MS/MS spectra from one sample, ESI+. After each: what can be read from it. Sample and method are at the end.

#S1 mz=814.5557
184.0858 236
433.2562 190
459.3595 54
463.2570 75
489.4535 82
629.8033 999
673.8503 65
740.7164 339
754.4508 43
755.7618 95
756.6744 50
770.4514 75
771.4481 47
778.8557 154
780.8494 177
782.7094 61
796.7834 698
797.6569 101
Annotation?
Best ion formula, uncertain: C42H82NNaO10P+. Much of the strong signal is not assigned to this ion. Eluted at 44.0 min.

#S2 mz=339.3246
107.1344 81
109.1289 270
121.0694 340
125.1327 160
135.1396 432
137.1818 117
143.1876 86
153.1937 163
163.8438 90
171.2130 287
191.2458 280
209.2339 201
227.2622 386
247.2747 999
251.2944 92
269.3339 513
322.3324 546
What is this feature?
The ion is C22H43O2+. A better scan would help confirm this. Eluted at 44.2 min.

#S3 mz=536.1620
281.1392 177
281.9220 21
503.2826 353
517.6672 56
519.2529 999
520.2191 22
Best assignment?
Likely siloxane background ion. A better scan would help confirm this. Eluted at 44.2 min.

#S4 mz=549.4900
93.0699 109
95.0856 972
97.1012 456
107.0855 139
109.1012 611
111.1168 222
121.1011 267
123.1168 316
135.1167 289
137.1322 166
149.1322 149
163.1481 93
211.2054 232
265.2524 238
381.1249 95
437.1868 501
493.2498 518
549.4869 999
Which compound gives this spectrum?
Best ion formula, uncertain: C35H65O4+. Eluted at 44.3 min.
Annotated peaks: 549.4869: precursor; 265.2524: C18H33O+; 211.2054: C14H27O+; 163.1481: C12H19+; 149.1322: C11H17+; 137.1322: C10H17+; 135.1167: C10H15+; 123.1168: C9H15+; 121.1011: C9H13+; 111.1168: C8H15+; 109.1012: C8H13+; 107.0855: C8H11+; 97.1012: C7H13+; 95.0856: C7H11+; 93.0699: C7H9+

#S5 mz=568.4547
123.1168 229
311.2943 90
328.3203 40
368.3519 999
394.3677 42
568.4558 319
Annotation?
Likely formula C33H61NO6 ([M+H]+, ion C33H62NO6+). Eluted at 44.4 min.
Annotated peaks: 568.4558: precursor; 394.3677: C25H48NO2+ (loss of C8H14O4); 368.3519: C23H46NO2+; 311.2943: C20H39O2+; 123.1168: C9H15+
Ranked candidates for C33H61NO6 [M+H]+: CCCCCCCCCCCCCCCCCC(=O)OCCN1C(C)(C)CC(OC(=O)CCC(=O)O)CC1(C)C (in silico): 0.21; other: 0.79

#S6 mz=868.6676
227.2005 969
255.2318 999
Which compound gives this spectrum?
Likely formula C46H90O13 ([M+NH4]+, ion C46H94NO13+). A better scan would help confirm this. Eluted at 44.7 min.
Annotated peaks: 255.2318: C16H31O2+; 227.2005: C14H27O2+
Ranked candidates for C46H90O13 [M+NH4]+: CCCCCCCCCCCCCC(=O)OCCOCCOCCOCCOCCOCCOCCOCCOCCOCCOC(=O)CCCCCCCCCCC (in silico): 0.18; other: 0.82

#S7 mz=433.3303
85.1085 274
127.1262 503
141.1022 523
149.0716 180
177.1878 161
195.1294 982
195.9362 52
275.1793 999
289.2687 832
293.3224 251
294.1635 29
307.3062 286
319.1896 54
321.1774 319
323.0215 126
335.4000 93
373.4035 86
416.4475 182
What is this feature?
Best ion formula, uncertain: C27H45O4+. A better scan would help confirm this. Much of the strong signal is not assigned to this ion. Eluted at 44.9 min.

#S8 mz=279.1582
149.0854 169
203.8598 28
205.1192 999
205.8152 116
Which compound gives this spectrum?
Best ion formula, uncertain: C16H23O4+. Much of the strong signal is not assigned to this ion. Eluted at 44.2 min.

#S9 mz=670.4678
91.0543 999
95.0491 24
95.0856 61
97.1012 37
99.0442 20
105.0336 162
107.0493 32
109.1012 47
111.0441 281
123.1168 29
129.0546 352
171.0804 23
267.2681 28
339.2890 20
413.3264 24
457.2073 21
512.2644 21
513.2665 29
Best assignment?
Low-mass fragments fit 95.0856 C7H11+, 91.0543 C7H7+. Often a marker: 91.0543 (benzyl or tropylium); isomers are possible. Candidate ion formulas, none certain: C40H64NO7+, score 0.29; C37H68NO7S+, score 0.11. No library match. Eluted at 45.3 min.

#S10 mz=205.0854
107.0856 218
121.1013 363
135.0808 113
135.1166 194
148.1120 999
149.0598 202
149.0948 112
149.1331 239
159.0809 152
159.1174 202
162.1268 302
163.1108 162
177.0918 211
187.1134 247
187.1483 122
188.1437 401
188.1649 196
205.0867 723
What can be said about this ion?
Best ion formula, uncertain: C12H13O3+. A better scan would help confirm this. Eluted at 44.7 min.

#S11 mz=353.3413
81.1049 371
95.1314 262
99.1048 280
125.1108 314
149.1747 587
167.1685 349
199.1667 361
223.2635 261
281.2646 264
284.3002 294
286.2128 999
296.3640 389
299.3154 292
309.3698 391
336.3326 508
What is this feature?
The ion is C23H45O2+. A better scan would help confirm this. Much of the strong signal is not assigned to this ion. Eluted at 45.5 min.

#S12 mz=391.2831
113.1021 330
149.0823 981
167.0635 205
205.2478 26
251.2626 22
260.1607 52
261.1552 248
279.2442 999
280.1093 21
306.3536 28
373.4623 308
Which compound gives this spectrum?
Best ion formula, uncertain: C24H39O4+. A better scan would help confirm this. Much of the strong signal is not assigned to this ion. Eluted at 44.2 min.

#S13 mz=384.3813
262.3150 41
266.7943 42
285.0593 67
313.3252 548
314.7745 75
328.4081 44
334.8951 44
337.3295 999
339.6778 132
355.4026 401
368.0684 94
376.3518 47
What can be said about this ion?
Best ion formula, uncertain: C24H50NO2+. A better scan would help confirm this. Much of the strong signal is not assigned to this ion. Eluted at 44.1 min.

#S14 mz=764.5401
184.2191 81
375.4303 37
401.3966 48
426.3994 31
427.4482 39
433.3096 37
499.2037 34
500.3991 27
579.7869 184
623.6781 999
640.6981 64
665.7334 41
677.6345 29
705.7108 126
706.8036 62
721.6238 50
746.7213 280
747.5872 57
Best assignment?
Best ion formula, uncertain: C40H79NO10P+. Much of the strong signal is not assigned to this ion. Eluted at 44.4 min.

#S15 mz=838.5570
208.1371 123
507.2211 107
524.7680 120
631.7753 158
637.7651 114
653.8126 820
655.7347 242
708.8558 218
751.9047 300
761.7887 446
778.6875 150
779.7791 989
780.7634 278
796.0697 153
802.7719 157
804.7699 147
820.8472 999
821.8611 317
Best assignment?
Best ion formula, uncertain: C46H81NO10P+. Much of the strong signal is not assigned to this ion. Eluted at 44.6 min.

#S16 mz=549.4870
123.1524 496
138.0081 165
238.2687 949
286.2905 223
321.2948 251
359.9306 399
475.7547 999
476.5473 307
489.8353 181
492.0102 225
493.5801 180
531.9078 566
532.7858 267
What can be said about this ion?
The ion is C35H65O4+. A better scan would help confirm this. Eluted at 45.3 min.

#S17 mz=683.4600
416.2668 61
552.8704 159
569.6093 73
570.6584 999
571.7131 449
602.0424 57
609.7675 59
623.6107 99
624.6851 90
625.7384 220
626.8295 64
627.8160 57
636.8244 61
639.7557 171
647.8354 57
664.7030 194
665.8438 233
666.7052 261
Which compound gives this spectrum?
Best ion formula, uncertain: C40H63N2O7+. This ion alone may not settle the call. Much of the strong signal is not assigned to this ion. Eluted at 45.2 min.

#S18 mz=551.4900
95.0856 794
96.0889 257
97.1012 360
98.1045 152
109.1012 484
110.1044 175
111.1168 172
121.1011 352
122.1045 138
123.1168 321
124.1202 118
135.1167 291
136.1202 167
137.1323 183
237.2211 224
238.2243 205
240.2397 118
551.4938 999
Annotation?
Low-mass fragments fit 137.1323 C10H17+, 135.1167 C10H15+, 123.1168 C9H15+, 121.1011 C9H13+, 111.1168 C8H15+, 109.1012 C8H13+, 97.1012 C7H13+, 95.0856 C7H11+. No formula scored well. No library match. Eluted at 44.9 min.

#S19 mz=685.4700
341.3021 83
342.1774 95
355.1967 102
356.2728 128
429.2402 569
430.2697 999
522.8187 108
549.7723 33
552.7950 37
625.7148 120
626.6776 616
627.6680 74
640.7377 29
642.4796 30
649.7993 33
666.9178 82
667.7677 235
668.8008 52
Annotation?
Likely siloxane background ion. A better scan would help confirm this. Eluted at 45.4 min.

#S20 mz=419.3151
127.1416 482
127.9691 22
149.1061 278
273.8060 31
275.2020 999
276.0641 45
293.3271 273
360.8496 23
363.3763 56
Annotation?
The ion is C26H43O4+. A better scan would help confirm this. Much of the strong signal is not assigned to this ion. Eluted at 44.5 min.

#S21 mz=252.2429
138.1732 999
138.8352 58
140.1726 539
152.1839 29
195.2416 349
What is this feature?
The ion is C15H30N3+. A better scan would help confirm this. Much of the strong signal is not assigned to this ion. Eluted at 44.6 min.

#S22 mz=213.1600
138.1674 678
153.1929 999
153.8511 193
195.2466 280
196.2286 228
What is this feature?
Best ion formula, uncertain: C11H21N2O2+. A better scan would help confirm this. Much of the strong signal is not assigned to this ion. Eluted at 45.0 min.

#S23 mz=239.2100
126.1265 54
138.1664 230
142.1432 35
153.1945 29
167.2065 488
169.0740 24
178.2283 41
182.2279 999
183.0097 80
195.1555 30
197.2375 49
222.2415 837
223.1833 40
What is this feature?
The ion is C14H27N2O+. A better scan would help confirm this. Much of the strong signal is not assigned to this ion. Eluted at 44.8 min.

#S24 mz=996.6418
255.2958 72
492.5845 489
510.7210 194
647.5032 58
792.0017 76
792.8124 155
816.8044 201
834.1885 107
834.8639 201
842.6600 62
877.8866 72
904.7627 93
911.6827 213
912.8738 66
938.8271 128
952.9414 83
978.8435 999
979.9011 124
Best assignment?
Best ion formula, uncertain: C50H94NO18+. This ion alone may not settle the call. Much of the strong signal is not assigned to this ion. Eluted at 44.2 min.

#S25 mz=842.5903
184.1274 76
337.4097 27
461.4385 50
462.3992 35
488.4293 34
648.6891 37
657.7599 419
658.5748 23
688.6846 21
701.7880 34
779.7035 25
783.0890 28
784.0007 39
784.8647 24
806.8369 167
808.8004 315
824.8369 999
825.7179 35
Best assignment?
Best ion formula, uncertain: C46H85NO10P+. A better scan would help confirm this. Much of the strong signal is not assigned to this ion. Eluted at 45.4 min.

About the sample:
Organism or sample type: Homo sapiens
MS platform: LTQ Orbitrap Velos
This injection: treatment: mock infection; time: 0 h; method: lipidomics LC-MS/MS positive mode, HSS T3 column, LTQ Orbitrap Velos; material: primary human airway epithelial cells
Project: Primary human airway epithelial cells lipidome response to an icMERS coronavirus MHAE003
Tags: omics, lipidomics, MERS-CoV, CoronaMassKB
